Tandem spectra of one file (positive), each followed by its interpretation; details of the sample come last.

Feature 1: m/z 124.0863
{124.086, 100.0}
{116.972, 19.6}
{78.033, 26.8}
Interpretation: Ion C6H10N3+, likely [M+H]+ of C6H9N3; structure open. A better scan would help confirm this. Observed at 6.4 min.
Annotated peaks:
  124.086: precursor
  78.033: C5H4N+ (loss of CH6N2)
Chance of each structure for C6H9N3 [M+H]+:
  3,3'-Iminobispropanenitrile, N#CCCNCCC#N: 28%
  2,5-dimethylpyrimidin-4-amine, Cc1ncc(C)c(N)n1: 14%
  not listed: 58%

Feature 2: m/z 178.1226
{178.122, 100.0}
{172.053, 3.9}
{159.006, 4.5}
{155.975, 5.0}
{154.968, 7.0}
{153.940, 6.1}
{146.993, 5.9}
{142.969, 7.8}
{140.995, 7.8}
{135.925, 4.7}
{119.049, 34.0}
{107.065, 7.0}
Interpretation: Tentative composition C11H16NO+. Observed at 4.3 min.

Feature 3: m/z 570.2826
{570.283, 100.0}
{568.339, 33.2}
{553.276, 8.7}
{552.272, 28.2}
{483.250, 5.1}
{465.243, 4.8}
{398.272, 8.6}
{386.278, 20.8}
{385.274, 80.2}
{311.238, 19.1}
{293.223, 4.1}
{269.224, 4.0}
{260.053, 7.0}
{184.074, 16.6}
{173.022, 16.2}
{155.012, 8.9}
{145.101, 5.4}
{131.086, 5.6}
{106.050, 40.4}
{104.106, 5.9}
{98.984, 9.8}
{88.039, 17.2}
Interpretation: Likely the lipid LPS 22:6 (C28H44NO9P, [M+H]+). Observed at 4.2 min.
Annotated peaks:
  570.283: precursor
  552.272: C28H43NO8P+ (loss of H2O)
  483.250: C25H40O7P+ (loss of C3H5NO2)
  465.243: C25H38O6P+
  311.238: C22H31O+
  293.223: C15H34O3P+
  260.053: C6H15NO8P+
  184.074: C5H15NO4P+
  173.022: C3H10O6P+
  155.012: C3H8O5P+
  145.101: C11H13+
  131.086: C10H11+
  106.050: C3H8NO3+
  98.984: H4O4P+
  88.039: C3H6NO2+

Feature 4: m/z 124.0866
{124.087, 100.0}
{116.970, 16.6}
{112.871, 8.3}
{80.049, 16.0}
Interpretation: Ion C6H10N3+, likely [M+H]+ of C6H9N3; structure open. Observed at 6.1 min.

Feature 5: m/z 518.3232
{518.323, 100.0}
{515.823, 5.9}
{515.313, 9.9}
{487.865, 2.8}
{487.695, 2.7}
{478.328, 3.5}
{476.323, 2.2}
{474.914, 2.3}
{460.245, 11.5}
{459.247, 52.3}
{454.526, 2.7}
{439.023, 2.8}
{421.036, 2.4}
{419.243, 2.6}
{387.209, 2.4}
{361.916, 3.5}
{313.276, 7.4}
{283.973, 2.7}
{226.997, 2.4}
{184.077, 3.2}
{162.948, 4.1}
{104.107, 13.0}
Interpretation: Likely the lipid LPC 16:0 (C24H50NO7P, [M+Na]+). Observed at 4.4 min.
Annotated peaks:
  518.323: precursor
  460.245: C20H40NNaO7P+ (loss of C4H10)
  459.247: C21H41NaO7P+ (loss of C3H9N)
  313.276: C19H37O3+
  104.107: C5H14NO+

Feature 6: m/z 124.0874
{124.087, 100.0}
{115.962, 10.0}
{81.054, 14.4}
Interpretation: Tentative composition C6H10N3+. A better scan would help confirm this. Observed at 6.3 min.

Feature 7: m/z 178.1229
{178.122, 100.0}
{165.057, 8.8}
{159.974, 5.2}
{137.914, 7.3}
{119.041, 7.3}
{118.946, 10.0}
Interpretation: Tentative composition C11H16NO+. A better scan would help confirm this. Observed at 7.1 min.

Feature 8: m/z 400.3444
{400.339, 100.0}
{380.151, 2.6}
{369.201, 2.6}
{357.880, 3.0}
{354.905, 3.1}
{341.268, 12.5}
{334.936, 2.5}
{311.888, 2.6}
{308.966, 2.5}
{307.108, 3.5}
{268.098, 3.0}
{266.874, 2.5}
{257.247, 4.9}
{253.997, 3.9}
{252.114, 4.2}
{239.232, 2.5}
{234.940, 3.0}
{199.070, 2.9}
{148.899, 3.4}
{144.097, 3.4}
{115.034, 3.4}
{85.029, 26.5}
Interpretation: Ion formula C23H46NO4+; adduct and structure open. A better scan would help confirm this. Observed at 4.8 min.
Annotated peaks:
  400.339: precursor
  341.268: C20H37O4+ (loss of C3H9N)
  257.247: C16H33O2+
  85.029: C4H5O2+

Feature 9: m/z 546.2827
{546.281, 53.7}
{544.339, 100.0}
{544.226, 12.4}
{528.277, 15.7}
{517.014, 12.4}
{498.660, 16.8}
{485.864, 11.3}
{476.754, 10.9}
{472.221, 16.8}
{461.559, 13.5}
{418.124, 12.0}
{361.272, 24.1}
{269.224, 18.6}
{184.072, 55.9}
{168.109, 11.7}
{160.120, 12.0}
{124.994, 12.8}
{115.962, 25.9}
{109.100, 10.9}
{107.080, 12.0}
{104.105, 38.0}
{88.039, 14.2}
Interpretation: Tentative composition C26H45NO9P+. Observed at 4.2 min.

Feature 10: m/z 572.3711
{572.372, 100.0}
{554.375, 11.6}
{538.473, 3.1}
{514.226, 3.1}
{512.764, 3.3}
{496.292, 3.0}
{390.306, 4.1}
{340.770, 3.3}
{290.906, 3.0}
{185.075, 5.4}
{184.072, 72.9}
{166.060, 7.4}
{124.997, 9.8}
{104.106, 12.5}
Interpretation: Ion C30H55NO7P+, likely [M+H]+ of C30H54NO7P; structure open. Likely class: Glycerophospholipids. Observed at 4.8 min.
Annotated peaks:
  572.372: precursor
  184.072: C5H15NO4P+

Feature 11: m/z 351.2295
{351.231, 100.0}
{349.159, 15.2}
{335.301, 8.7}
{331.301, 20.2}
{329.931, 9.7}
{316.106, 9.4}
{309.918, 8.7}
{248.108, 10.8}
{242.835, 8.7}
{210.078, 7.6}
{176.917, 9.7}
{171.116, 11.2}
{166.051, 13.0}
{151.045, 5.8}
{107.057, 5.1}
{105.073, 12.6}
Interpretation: Ion formula C22H32NaO2+; adduct and structure open. This ion alone may not settle the call. Observed at 6.9 min.

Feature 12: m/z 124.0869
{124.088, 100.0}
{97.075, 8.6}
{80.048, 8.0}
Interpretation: Tentative composition C6H10N3+. A better scan would help confirm this. Observed at 8.2 min.

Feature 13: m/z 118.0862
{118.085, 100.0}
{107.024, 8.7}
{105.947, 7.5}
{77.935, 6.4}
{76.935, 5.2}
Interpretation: Ion formula C5H12NO2+; adduct and structure open. Observed at 5.9 min.

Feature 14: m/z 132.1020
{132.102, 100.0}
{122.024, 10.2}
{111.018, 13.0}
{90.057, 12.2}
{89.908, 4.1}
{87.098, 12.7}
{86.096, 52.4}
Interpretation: Tentatively Leucine, CC(C)CC(N)C(=O)O or a related isomer (C6H13NO2, [M+H]+). A better scan would help confirm this. Observed at 8.0 min.
Annotated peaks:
  132.102: precursor
  86.096: C5H12N+ (loss of CH2O2)
Chance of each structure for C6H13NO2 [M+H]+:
  Leucine, CC(C)CC(N)C(=O)O: 56%
  Isoleucine, CCC(C)C(N)C(=O)O: 6%
  not listed: 38%

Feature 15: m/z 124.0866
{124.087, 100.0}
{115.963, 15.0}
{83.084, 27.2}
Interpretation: Tentative composition C6H10N3+. A better scan would help confirm this. Observed at 6.1 min.

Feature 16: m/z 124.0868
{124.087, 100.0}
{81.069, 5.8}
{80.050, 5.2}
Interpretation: Tentative composition C6H10N3+. A better scan would help confirm this. Observed at 6.4 min.

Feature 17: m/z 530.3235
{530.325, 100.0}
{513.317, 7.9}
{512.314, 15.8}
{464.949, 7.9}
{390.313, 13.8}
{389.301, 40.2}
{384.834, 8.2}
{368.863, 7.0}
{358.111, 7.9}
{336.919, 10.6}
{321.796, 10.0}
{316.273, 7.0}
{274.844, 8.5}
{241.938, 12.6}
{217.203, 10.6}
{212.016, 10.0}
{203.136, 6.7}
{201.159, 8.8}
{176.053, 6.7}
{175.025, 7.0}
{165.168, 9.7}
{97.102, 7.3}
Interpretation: Tentative composition C27H49NO7P+. Observed at 4.8 min.

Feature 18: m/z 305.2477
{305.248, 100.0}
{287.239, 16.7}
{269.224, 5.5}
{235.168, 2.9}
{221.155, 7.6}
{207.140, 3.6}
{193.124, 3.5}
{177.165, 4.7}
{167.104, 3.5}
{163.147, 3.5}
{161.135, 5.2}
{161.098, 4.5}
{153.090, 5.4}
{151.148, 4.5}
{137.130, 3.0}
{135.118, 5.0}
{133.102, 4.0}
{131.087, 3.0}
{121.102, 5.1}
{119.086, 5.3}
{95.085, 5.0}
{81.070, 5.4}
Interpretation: Ion C20H33O2+, likely [M+H]+ of C20H32O2; structure open. Likely class: Fatty Acyls. Observed at 7.0 min.
Annotated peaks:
  305.248: precursor
  287.239: C20H31O+ (loss of H2O)
  235.168: C15H23O2+ (loss of C5H10)
  221.155: C14H21O2+ (loss of C6H12)
  177.165: C13H21+
  151.148: C11H19+
  135.118: C10H15+
  133.102: C10H13+
  121.102: C9H13+
  119.086: C9H11+
  95.085: C7H11+
  81.070: C6H9+

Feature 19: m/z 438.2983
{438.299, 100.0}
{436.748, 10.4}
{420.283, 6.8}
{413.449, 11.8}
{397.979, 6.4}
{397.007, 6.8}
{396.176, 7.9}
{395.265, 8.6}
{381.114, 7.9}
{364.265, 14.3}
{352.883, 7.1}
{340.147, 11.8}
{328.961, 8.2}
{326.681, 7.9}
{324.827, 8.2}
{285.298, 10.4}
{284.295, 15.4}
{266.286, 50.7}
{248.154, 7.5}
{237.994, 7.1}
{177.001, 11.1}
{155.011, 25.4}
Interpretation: Tentatively the lipid LPE O-16:1 (C21H44NO6P, [M+H]+). Observed at 4.6 min.

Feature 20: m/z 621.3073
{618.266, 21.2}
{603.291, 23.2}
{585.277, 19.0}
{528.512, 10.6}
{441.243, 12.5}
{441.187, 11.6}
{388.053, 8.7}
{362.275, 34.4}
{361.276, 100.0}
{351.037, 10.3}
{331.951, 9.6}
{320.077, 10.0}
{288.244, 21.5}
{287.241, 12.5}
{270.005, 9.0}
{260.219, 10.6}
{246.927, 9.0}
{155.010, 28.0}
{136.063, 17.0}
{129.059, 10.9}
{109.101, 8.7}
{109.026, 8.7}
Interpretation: Tentatively the lipid LPI 20:4 (C29H49O12P, [M+H]+). A better scan would help confirm this. Observed at 4.2 min.
Annotated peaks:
  603.291: C29H48O11P+ (loss of H2O)
  441.243: C23H38O6P+
  441.187: C18H34O10P+
  361.276: C23H37O3+
  288.244: C20H32O+•
  155.010: C3H8O5P+
  109.101: C8H13+

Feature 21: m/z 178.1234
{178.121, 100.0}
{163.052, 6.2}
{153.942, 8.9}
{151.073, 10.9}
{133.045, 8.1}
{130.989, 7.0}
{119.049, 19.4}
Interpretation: Tentative composition C11H16NO+. A better scan would help confirm this. Observed at 7.6 min.

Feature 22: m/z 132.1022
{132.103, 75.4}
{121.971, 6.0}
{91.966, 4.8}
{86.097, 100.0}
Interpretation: Ion C6H14NO2+, likely [M+H]+ of C6H13NO2; structure open. Likely class: Carboxylic acids and derivatives. Observed at 7.5 min.
Annotated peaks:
  132.103: precursor
  86.097: C5H12N+ (loss of CH2O2)
Chance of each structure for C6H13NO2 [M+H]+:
  Leucine, CC(C)CC(N)C(=O)O: 26%
  Isoleucine, CCC(C)C(N)C(=O)O: 4%
  not listed: 70%

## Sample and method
Sample origin: Mus musculus
Acquired on: Bruker impact HD (Q-TOF)
Study design: Untargeted metabolomics of maternal and fetal samples from mice at embryonic day 15.5 in a maternal immune stimulation (MIA) pregnancy model.
Sample: time: embryonic day 15.5
Data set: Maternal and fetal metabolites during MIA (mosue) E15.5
